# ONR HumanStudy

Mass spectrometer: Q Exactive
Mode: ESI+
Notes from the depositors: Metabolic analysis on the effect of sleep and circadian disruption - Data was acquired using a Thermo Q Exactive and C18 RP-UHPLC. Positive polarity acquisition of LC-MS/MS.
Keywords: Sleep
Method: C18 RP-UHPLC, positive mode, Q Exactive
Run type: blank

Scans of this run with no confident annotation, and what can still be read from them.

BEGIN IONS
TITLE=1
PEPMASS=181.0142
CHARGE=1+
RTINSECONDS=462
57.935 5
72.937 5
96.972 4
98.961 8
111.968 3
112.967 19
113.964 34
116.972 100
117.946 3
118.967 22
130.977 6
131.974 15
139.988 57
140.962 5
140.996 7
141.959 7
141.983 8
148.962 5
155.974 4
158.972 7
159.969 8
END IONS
Likely inorganic or metal-containing ion. (p = 0.80)

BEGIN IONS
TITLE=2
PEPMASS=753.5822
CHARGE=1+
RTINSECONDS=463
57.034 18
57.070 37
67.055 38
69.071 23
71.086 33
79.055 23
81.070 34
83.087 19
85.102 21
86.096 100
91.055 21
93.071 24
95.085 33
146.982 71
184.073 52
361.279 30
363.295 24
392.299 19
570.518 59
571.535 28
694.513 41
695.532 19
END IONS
Best ion formula, uncertain: C41H83N2NaO6P+. This scan alone may not settle the call. (p = 0.71)

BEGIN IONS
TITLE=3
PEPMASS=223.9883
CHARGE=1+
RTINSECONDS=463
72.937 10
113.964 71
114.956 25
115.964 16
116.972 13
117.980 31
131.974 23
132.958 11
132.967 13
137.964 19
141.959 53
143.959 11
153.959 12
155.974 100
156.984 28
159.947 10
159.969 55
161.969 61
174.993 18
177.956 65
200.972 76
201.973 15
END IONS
Likely inorganic or metal-containing ion. (p = 0.80)
